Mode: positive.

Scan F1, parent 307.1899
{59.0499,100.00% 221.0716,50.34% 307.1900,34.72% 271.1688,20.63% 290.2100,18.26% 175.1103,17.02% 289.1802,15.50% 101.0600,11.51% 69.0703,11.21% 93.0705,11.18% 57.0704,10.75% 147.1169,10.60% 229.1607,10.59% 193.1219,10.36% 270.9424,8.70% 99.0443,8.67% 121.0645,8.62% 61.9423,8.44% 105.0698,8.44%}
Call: Tentative composition C18H27O4+. Estimated probability 0.84. Retention 722 s.
Candidates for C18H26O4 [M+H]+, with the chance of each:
  CCC(C)c1ccc(C(=O)OC2COC(C)(C)OC2)cc1C, p=6%
  CC1(C)CC(c2ccc(OCCCCCC(=O)O)cc2)CO1, p=5%
  other, p=89%
Fragment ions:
  307.1900 = C18H27O4+ precursor
  289.1802 = C18H25O3+
  271.1688 = C18H23O2+
  193.1219 = C12H17O2+
  147.1169 = C11H15+
  121.0645 = C8H9O+
  105.0698 = C8H9+
  101.0600 = C5H9O2+
  99.0443 = C5H7O2+
  93.0705 = C7H9+
  69.0703 = C5H9+
  59.0499 = C3H7O+
  57.0704 = C4H9+

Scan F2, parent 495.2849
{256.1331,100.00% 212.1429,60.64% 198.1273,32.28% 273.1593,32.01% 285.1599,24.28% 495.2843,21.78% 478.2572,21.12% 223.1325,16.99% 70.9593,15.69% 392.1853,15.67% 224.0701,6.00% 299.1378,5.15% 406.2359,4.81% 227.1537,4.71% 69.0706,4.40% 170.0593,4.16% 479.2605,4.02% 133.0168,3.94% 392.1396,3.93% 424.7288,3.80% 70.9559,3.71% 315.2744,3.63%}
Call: Tentative composition C29H39N2O5+. Estimated probability 0.78. Retention 718 s.
Candidates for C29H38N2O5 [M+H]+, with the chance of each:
  CCOc1cc(CNCc2c(C(=O)O)c(C)n(Cc3ccc(C)cc3)c2C)cc(OCC)c1OCC, p=17%
  other, p=83%
Fragment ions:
  495.2843 = C29H39N2O5+ precursor
  478.2572 = C29H36NO5+
  406.2359 = C26H32NO3+
  392.1853 = C24H26NO4+
  299.1378 = C17H19N2O3+
  285.1599 = C17H21N2O2+
  273.1593 = C16H21N2O2+
  256.1331 = C16H18NO2+
  227.1537 = C15H19N2+
  224.0701 = C14H10NO2+
  223.1325 = C13H19O3+
  212.1429 = C15H18N+
  198.1273 = C14H16N+
  170.0593 = C11H8NO+
  69.0706 = C5H9+

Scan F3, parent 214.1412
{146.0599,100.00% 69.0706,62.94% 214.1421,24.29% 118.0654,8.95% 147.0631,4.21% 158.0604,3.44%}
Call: Tentative composition C14H17N2+. What was isolated is the M+1 isotope of that ion. Retention 715 s.

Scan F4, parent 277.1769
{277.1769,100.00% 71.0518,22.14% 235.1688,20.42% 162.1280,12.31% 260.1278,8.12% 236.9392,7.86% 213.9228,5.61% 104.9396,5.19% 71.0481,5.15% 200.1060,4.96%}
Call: Tentative composition C15H26NaO3+. This ion alone may not settle the call. Retention 718 s.

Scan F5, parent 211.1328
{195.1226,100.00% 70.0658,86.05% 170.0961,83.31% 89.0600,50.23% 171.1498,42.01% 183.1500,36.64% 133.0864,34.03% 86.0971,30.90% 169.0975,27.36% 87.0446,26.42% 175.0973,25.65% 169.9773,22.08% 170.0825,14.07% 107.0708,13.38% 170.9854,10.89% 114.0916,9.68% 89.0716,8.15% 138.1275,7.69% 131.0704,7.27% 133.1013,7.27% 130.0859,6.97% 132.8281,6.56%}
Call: Precursor loses C6H6 to 133.0864. By mass alone: 138.1275 C9H16N+, 133.1013 C10H13+, 133.0864 C6H13O3+, 131.0704 C6H11O3+, 107.0708 C4H11O3+, 89.0716 C3H9N2O+, 89.0600 C4H9O2+, 87.0446 C4H7O2+, 86.0971 C5H12N+. Formula: undetermined. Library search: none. Retention 725 s.

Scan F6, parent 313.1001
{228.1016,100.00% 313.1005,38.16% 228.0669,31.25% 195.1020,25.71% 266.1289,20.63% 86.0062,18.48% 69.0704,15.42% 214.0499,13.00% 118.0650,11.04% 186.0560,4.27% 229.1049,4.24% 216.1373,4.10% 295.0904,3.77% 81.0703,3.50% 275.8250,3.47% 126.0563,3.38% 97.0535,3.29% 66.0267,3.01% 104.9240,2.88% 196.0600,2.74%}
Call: Formula candidates: C17H17N2O2S+ (score 0.55, explains 58%). The first would be C17H16N2O2S as [M+H]+. Under C17H17N2O2S+: fragments: 228.1016 C14H14NO2+, 186.0560 C11H8NO2+, 118.0650 C8H8N+, 86.0062 C3H4NS+, 69.0704 C5H9+. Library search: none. Retention 717 s.

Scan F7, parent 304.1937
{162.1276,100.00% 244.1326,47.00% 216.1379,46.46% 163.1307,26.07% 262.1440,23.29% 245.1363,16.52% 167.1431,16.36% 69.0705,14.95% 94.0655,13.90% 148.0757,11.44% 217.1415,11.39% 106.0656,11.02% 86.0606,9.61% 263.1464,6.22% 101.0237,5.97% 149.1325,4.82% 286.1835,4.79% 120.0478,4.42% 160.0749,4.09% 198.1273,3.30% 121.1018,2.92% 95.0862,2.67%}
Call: By mass alone: 101.0237 C4H5O3+, 94.0655 C6H8N+, 86.0606 C4H8NO+, 69.0705 C5H9+. Formula: undetermined. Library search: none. Retention 725 s.

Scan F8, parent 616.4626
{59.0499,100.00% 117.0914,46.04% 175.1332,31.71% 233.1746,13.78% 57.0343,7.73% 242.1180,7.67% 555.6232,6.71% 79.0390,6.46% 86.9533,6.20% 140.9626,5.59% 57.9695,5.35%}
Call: [M+NH4]+ of C30H62O11, probably PPG (10), CC(O)COC(C)COC(C)COC(C)COC(C)COC(C)COC(C)COC(C)COC(C)COC(C)CO. Class: Organooxygen compounds. Estimated probability 0.80. Retention 721 s.
Candidates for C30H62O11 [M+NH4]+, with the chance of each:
  PPG (10), CC(O)COC(C)COC(C)COC(C)COC(C)COC(C)COC(C)COC(C)COC(C)COC(C)CO, p=80%
  CC(O)COC(C)COC(C)COC(C)COC(C)COCC(C)OCC(C)OCC(C)OCC(C)OCC(C)O, p=6%
  other, p=14%
Fragment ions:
  242.1180 = C15H16NO2+
  233.1746 = C12H25O4+
  175.1332 = C9H19O3+
  117.0914 = C6H13O2+
  79.0390 = C2H7O3+
  59.0499 = C3H7O+
  57.0343 = C3H5O+

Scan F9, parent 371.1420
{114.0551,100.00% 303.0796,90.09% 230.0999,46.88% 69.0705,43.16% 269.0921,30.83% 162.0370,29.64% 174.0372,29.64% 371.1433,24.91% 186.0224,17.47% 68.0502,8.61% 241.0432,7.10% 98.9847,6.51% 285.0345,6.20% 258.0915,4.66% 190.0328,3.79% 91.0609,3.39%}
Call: Precursor loses C5H8 to 303.0796. Formula candidates: C20H23N2O3S+ (score 0.70, explains 90%). The first would be C20H22N2O3S as [M+H]+. Under C20H23N2O3S+: fragments: 303.0796 C15H15N2O3S+, 269.0921 C15H13N2O3+, 258.0915 C18H12NO+, 241.0432 C13H9N2OS+, 230.0999 C14H16NS+, 186.0224 C7H8NO3S+, 174.0372 C10H8NS+, 162.0370 C9H8NS+, 114.0551 C5H8NO2+, 69.0705 C5H9+, 68.0502 C4H6N+. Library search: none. Retention 723 s.

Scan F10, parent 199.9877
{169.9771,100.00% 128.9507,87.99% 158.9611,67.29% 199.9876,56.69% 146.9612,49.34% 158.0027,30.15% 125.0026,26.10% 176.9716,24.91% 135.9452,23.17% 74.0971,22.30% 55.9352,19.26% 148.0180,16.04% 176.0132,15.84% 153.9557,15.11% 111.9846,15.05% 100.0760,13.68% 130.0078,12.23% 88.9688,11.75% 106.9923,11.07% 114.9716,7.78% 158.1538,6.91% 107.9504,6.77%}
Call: Probably not a sample metabolite as such: iron adduct ion, FeC5H8N2O3+. Estimated probability 0.93. Retention 722 s.

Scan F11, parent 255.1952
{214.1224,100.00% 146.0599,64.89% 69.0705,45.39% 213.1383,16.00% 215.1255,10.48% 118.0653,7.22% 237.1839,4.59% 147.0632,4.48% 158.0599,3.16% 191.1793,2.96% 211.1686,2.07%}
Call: Tentative composition C15H27O3+. Some main peaks are unassigned, so the spectrum may be mixed. Retention 718 s.

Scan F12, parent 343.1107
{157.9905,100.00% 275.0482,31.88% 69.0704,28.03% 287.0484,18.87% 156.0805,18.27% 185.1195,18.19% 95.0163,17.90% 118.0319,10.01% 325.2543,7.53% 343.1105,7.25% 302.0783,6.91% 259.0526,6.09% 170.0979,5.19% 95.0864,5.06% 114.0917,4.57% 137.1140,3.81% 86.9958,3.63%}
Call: Precursor loses C4H8 to 287.0484, C5H8 to 275.0482. Formula candidates: C18H19N2O3S+ (score 0.71, explains 84%). The first would be C18H18N2O3S as [M+H]+. Under C18H19N2O3S+: fragments: 287.0484 C14H11N2O3S+, 275.0482 C13H11N2O3S+, 259.0526 C13H11N2O2S+, 157.9905 C5H4NO3S+, 156.0805 C11H10N+, 118.0319 C4H8NOS+, 114.0917 C6H12NO+, 95.0864 C7H11+, 95.0163 C2H7O2S+, 69.0704 C5H9+. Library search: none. Retention 717 s.

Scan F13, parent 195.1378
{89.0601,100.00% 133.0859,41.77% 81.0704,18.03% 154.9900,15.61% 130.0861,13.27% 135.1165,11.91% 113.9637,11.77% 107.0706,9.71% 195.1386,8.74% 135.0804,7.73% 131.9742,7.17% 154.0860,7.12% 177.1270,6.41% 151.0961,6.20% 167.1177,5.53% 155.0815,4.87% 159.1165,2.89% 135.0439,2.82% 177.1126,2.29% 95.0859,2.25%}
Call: Tentative composition C12H19O2+. This spectrum alone may not be enough to confirm it. Estimated probability 0.69. Retention 720 s.
Fragment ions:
  195.1386 = C12H19O2+ precursor
  177.1270 = C12H17O+
  135.1165 = C10H15+
  135.0804 = C9H11O+
  81.0704 = C6H9+

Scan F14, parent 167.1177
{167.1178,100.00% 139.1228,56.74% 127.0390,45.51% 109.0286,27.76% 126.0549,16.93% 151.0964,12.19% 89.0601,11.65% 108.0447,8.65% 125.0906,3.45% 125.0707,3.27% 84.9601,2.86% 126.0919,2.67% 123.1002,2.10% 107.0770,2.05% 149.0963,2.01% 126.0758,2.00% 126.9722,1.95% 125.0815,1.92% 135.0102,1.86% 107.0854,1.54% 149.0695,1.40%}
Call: Tentative composition C9H15N2O+. This spectrum alone may not be enough to confirm it. Retention 715 s.

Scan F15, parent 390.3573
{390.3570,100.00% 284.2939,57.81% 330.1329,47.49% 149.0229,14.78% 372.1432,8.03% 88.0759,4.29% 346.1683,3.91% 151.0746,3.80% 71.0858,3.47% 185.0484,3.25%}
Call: By mass alone: 88.0759 C4H10NO+, 71.0858 C5H11+. Formula: undetermined. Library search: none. Retention 725 s.

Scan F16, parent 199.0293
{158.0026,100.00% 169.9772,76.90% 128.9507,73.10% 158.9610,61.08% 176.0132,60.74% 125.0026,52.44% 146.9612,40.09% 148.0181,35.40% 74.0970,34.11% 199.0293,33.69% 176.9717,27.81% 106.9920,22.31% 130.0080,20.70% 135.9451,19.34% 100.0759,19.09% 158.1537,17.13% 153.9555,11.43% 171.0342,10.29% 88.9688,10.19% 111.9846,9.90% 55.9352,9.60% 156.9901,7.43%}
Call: Probably not a sample metabolite as such: iron adduct ion, FeC7H13NO2+. Estimated probability 0.97. Retention 725 s.

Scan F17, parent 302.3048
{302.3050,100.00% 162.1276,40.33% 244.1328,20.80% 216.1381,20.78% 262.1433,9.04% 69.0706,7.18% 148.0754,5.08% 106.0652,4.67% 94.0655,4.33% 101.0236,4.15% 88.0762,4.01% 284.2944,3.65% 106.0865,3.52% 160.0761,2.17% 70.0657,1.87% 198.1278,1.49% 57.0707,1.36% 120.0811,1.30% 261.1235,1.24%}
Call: Tentative composition C18H40NO2+. This spectrum alone may not be enough to confirm it. Retention 715 s.

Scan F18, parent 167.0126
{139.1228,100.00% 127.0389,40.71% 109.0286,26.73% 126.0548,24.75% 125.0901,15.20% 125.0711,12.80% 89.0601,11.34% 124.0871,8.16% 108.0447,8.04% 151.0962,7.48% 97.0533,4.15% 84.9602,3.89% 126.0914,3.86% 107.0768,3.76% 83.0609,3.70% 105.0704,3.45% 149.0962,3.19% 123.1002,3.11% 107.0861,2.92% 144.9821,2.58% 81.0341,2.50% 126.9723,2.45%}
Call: Formula: undetermined. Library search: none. Retention 726 s.

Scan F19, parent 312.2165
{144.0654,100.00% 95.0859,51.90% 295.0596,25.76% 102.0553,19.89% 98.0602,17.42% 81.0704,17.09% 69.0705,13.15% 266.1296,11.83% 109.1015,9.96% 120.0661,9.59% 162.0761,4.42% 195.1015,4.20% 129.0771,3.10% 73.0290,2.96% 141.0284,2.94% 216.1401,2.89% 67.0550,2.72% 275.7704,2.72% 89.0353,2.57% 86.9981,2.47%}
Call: Tentative composition C17H30NO4+. Estimated probability 0.79. Retention 727 s.
Fragment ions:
  195.1015 = C11H15O3+
  162.0761 = C6H12NO4+
  144.0654 = C6H10NO3+
  120.0661 = C4H10NO3+
  109.1015 = C8H13+
  102.0553 = C4H8NO2+
  98.0602 = C5H8NO+
  95.0859 = C7H11+
  81.0704 = C6H9+
  69.0705 = C5H9+

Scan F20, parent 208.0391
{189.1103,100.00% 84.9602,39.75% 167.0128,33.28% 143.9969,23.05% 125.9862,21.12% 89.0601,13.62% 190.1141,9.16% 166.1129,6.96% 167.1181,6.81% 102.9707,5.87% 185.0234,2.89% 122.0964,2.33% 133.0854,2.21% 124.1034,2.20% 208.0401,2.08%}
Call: Probably not a sample metabolite as such: calcium adduct ion, CaC7H10N3O2+. Estimated probability 0.59. Retention 725 s.

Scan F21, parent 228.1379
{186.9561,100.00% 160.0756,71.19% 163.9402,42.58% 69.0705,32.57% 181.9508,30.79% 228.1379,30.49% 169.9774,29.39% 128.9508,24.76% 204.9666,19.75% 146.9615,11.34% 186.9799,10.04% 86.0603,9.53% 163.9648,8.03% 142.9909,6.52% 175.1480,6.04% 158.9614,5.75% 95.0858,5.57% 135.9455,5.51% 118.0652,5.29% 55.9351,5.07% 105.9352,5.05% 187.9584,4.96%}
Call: Tentative composition C15H18NO+. Some main peaks are unassigned, so the spectrum may be mixed. Retention 722 s.

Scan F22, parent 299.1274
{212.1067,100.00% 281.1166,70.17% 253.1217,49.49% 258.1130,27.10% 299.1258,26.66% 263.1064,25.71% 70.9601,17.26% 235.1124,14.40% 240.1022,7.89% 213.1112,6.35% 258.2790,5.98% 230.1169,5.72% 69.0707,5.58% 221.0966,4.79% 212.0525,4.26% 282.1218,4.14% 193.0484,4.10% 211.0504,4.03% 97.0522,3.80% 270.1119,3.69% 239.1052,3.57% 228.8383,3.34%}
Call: Likely formula C18H18O4 ([M+H]+, ion C18H19O4+). Estimated probability 0.72. Retention 719 s.
Fragment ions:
  299.1258 = C18H19O4+ precursor
  281.1166 = C18H17O3+
  263.1064 = C18H15O2+
  253.1217 = C17H17O2+
  235.1124 = C17H15O+
  221.0966 = C16H13O+
  69.0707 = C5H9+

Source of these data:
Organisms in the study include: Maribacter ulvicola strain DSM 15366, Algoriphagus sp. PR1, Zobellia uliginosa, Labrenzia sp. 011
Run details: extract: SPE with methanol steps (20, 50, 100%); medium: marine broth
Title: SPE extracts of four marine bacteria cultured in marine broth
MassIVE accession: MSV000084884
